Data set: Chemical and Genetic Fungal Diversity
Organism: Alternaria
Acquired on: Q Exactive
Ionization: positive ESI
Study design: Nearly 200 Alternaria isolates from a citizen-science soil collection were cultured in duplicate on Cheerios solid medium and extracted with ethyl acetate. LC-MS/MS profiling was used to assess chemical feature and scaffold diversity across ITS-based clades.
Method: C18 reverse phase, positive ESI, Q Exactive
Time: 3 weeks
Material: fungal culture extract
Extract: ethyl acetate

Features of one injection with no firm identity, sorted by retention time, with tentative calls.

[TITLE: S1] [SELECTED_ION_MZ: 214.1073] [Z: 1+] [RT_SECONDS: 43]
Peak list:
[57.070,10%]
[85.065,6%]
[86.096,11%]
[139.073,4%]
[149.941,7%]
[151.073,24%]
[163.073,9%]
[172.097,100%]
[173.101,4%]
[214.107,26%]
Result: C10H16NO4+; most likely C10H15NO4 as [M+H]+. No structure assigned.

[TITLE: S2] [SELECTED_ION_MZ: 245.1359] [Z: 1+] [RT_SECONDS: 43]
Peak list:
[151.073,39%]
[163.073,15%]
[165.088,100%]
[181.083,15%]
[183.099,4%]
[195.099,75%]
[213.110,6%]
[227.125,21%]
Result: C8H17N6O3+; most likely C8H16N6O3 as [M+H]+. No structure assigned.
Structure candidates for C8H16N6O3 [M+H]+, most likely first: 0.30 COCNc1nc(NCO)nc(NCOC)n1 | 0.18 COCN(COC)c1nc(N)nc(NCO)n1 | 0.52 other

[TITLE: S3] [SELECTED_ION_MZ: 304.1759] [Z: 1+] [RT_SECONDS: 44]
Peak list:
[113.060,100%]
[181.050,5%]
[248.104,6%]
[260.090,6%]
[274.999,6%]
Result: [M+NH4]+ of C14H22O6; a weak lead is C=C(C)C(=O)OCCOCCOCCOC(=O)C(=C)C or something close to it.
Structure candidates for C14H22O6 [M+NH4]+, most likely first: 0.43 C=C(C)C(=O)OCCOCCOCCOC(=O)C(=C)C | 0.57 other

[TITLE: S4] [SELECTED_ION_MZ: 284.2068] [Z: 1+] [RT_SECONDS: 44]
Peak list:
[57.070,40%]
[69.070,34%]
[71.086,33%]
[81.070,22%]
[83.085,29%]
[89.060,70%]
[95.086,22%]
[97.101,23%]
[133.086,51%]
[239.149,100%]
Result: C12H30NO6+; most likely C12H26O6 as [M+NH4]+. No structure assigned.
Structure candidates for C12H26O6 [M+NH4]+, most likely first: 0.11 3,6,9,12,15-Pentaoxaheptadecan-1-ol, CCOCCOCCOCCOCCOCCO | 0.89 other

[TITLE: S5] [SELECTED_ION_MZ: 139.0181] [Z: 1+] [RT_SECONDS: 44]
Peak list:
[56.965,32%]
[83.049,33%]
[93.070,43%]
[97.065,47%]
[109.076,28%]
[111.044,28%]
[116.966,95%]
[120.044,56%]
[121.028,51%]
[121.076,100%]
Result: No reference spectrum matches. Formula: undetermined.

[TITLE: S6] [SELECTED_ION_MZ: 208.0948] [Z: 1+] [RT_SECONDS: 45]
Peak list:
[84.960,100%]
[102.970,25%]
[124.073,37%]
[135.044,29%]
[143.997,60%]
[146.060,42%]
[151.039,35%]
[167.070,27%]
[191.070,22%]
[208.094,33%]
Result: Tentative composition C9H15NNaO3+. Another ion of the same compound would help confirm this.

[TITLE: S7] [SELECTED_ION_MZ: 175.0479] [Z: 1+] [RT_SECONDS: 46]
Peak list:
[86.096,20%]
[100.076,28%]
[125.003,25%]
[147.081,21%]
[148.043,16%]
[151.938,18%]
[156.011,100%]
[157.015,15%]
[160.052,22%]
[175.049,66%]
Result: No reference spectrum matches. Formula: undetermined.

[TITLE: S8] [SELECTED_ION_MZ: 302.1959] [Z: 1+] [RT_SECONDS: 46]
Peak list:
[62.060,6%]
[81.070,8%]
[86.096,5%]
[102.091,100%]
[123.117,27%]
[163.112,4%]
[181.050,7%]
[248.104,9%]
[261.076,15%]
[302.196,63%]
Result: Tentatively CC1(C)CC(OC(=O)CCC(=O)O)CC(C)(C)N1CCO (C15H27NO5, [M+H]+).
Structure candidates for C15H27NO5 [M+H]+, most likely first: 0.61 CC1(C)CC(OC(=O)CCC(=O)O)CC(C)(C)N1CCO | 0.05 CC1(C)CC(O)CC(C)(C)N1CCOC(=O)CCC(=O)O | 0.04 CCON1C(C)(C)CC(OC(=O)CCC(=O)O)CC1(C)C | 0.03 CC(O)N1C(C)(C)CC(OC(=O)CCC(=O)O)CC1(C)C | 0.27 other

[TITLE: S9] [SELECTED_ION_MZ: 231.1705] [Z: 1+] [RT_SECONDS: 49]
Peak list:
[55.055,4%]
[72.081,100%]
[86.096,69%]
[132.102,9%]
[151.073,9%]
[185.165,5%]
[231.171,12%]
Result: C11H23N2O3+; most likely C11H22N2O3 as [M+H]+. No structure assigned. Likely class: Carboxylic acids and derivatives.
Structure candidates for C11H22N2O3 [M+H]+, most likely first: 0.14 Valylleucine, CC(C)CC(NC(=O)C(N)C(C)C)C(=O)O | 0.06 ValylIsoleucine, CCC(C)C(NC(=O)C(N)C(C)C)C(=O)O | 0.80 other

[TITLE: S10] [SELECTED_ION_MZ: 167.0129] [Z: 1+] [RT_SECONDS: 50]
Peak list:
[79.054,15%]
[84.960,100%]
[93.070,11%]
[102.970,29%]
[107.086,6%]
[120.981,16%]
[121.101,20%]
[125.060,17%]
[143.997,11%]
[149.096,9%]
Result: Likely calcium adduct ion: CaC5H7N2O2+. A better scan would help confirm this.

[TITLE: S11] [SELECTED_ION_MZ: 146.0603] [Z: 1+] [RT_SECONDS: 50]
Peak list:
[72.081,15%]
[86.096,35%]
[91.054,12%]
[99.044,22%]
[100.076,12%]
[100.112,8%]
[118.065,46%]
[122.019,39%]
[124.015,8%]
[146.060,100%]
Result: Tentative composition C9H8NO+.

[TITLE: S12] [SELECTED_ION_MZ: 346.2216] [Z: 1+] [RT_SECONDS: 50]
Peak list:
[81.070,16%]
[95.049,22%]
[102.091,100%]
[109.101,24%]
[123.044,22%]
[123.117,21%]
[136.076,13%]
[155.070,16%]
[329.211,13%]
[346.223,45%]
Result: C17H32NO6+; most likely C17H31NO6 as [M+H]+. No structure assigned.

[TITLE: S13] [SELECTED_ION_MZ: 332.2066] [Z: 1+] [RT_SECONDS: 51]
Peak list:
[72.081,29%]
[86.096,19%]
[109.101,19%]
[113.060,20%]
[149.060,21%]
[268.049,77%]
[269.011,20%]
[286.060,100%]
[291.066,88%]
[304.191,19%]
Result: Tentative composition C16H30NO6+. A better scan would help confirm this. Much of the strong signal is not assigned to this ion.

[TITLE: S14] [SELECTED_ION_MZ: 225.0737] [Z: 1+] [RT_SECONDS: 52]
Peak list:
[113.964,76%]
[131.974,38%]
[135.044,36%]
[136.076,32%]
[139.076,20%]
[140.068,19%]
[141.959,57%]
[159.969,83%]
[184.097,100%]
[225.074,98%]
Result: Tentative composition C9H14NaO5+. Much of the strong signal is not assigned to this ion.

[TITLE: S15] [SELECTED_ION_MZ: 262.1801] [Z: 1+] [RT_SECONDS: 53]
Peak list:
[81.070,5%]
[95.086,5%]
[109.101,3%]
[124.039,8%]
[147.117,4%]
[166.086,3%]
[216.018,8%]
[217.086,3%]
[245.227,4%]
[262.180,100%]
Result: C16H24NO2+; most likely C16H23NO2 as [M+H]+. No structure assigned. A better scan would help confirm this.
Structure candidates for C16H23NO2 [M+H]+, most likely first: 0.07 deoxy-PF1140, CC1CC(C)C2c3c(ccnc3O)OC(C)C2(C)C1 | 0.06 C=CC1(C)CC(C)CC(C)C1c1c(O)cc[nH]c1=O | 0.03 CCC1CC(CC)C2C3CC(c4c(O)[nH]c(O)c43)C12 | 0.84 other

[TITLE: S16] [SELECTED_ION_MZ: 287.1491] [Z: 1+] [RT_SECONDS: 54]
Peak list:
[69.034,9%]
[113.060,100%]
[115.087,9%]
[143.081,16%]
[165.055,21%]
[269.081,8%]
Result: Tentatively C=C(C)C(=O)OCCOCCOCCOC(=O)C(=C)C (C14H22O6, [M+H]+). Likely class: Carboxylic acids and derivatives.
Structure candidates for C14H22O6 [M+H]+, most likely first: 0.67 C=C(C)C(=O)OCCOCCOCCOC(=O)C(=C)C | 0.33 other

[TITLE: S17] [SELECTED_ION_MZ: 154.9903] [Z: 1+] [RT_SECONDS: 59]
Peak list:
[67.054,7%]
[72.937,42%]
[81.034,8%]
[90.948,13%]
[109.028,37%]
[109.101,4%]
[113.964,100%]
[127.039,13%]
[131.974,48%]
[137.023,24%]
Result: Likely iron adduct ion: FeC4H7N2O+.

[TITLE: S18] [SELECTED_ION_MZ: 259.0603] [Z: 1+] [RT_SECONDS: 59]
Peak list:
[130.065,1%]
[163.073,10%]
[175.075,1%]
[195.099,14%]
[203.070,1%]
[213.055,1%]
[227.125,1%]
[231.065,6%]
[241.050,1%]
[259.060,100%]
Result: Composition C14H11O5+; not identified further. A better scan would help confirm this.

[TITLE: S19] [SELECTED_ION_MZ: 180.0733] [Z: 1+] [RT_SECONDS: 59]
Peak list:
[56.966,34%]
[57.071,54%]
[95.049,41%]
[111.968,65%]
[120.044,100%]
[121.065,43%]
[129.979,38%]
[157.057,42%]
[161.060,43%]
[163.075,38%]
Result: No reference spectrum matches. Formula: undetermined.

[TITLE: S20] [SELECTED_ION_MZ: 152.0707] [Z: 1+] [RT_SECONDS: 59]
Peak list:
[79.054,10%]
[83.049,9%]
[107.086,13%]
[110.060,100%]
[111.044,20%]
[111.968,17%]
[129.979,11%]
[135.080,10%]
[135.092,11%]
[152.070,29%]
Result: C8H10NO2+; most likely C8H9NO2 as [M+H]+. No structure assigned.
Structure candidates for C8H9NO2 [M+H]+, most likely first: 0.30 Acetaminophen, CC(=O)Nc1ccc(O)cc1 | 0.17 3-Acetamidophenol, CC(=O)Nc1cccc(O)c1 | 0.53 other

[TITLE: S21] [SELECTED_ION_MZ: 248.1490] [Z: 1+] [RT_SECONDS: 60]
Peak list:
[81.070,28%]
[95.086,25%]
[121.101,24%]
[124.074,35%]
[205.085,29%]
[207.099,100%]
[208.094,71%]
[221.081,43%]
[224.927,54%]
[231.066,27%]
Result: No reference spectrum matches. Formula: undetermined. By mass alone: 95.086 C7H11+, 81.070 C6H9+.

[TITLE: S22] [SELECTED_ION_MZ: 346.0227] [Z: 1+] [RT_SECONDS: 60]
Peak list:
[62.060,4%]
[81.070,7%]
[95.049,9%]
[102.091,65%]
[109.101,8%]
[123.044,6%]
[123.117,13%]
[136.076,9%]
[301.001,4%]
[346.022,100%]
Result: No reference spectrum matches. Formula: undetermined. By mass alone: 123.117 C9H15+, 102.091 C5H12NO+, 95.049 C6H7O+.

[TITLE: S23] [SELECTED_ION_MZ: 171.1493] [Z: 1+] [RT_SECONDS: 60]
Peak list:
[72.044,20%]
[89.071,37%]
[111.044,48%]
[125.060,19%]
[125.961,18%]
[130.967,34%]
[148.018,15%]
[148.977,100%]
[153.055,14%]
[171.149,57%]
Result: Tentative composition C9H19N2O+. A better scan would help confirm this. Much of the strong signal is not assigned to this ion.

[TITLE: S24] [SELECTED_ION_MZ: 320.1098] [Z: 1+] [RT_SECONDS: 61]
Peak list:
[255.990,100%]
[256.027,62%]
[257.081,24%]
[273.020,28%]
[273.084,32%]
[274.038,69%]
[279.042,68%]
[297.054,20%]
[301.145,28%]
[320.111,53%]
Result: Likely iron adduct ion: FeC13H28O3S+.

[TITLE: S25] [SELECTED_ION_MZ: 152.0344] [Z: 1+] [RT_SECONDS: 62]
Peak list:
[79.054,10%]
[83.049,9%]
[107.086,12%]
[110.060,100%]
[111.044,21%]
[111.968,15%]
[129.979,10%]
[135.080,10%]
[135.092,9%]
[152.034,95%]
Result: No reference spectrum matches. Formula: undetermined.

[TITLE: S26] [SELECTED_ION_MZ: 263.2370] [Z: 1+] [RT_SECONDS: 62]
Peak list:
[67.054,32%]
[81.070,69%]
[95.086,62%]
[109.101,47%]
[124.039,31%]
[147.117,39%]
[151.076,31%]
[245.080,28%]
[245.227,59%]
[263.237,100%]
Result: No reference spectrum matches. Formula: undetermined. Mass differences fit H2O to 245.227. By mass alone: 109.101 C8H13+, 95.086 C7H11+, 81.070 C6H9+.

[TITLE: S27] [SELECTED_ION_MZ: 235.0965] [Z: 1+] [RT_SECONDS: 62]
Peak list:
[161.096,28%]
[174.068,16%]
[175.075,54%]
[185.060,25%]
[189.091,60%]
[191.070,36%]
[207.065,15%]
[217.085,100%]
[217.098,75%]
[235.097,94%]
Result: C13H15O4+; most likely C13H14O4 as [M+H]+. No structure assigned.

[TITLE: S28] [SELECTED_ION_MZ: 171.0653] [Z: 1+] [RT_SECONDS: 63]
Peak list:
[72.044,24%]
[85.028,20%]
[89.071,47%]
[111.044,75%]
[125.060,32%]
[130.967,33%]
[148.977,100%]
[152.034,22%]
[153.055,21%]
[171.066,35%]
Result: C8H11O4+; most likely C8H10O4 as [M+H]+. No structure assigned.

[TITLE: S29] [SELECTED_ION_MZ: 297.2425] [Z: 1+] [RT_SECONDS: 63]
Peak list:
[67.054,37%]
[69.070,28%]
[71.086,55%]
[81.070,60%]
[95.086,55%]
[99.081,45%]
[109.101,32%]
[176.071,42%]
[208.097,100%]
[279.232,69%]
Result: Composition C18H33O3+; not identified further.

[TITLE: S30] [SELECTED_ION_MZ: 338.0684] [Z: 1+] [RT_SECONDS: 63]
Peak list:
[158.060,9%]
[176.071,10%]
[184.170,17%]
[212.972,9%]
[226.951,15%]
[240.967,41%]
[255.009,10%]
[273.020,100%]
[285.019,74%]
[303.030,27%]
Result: C12H18Cl2N3O4+; most likely C12H14Cl2N2O4 as [M+NH4]+. No structure assigned. Likely class: Benzene and substituted derivatives.
Structure candidates for C12H14Cl2N2O4 [M+NH4]+, most likely first: 0.18 NC(=O)c1ccc(C(O)C(CO)NC(=O)C(Cl)Cl)cc1 | 0.12 O=CNc1ccc(C(O)C(CO)NC(=O)C(Cl)Cl)cc1 (in silico) | 0.70 other

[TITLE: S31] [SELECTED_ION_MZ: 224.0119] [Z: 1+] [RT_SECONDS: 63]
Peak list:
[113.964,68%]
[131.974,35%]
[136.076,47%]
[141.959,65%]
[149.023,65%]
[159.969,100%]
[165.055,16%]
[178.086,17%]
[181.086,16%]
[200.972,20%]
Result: Likely iron adduct ion: FeC7H10N3O2+.

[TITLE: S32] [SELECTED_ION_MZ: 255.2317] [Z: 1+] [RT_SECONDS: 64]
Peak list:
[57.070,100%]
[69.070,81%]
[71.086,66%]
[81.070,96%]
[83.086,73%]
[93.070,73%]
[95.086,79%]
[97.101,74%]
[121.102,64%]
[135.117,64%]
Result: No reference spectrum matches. Formula: undetermined. By mass alone: 81.070 C6H9+, 69.070 C5H9+, 57.070 C4H9+.

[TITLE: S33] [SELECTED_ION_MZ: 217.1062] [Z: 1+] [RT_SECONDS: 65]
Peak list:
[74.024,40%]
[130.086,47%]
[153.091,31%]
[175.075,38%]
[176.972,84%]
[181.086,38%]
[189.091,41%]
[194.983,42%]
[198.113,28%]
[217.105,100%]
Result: Tentative composition C10H17O5+. A better scan would help confirm this.

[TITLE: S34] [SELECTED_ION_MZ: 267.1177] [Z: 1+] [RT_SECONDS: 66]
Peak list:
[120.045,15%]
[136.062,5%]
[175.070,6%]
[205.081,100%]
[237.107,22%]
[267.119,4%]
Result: C8H16N6NaO3+; most likely C8H16N6O3 as [M+Na]+. No structure assigned.
Structure candidates for C8H16N6O3 [M+Na]+, most likely first: 0.47 COCN(COC)c1nc(N)nc(NCO)n1 | 0.10 COCNc1nc(NCO)nc(NCOC)n1 | 0.05 COCNc1nc(N)nc(N(CO)COC)n1 | 0.38 other
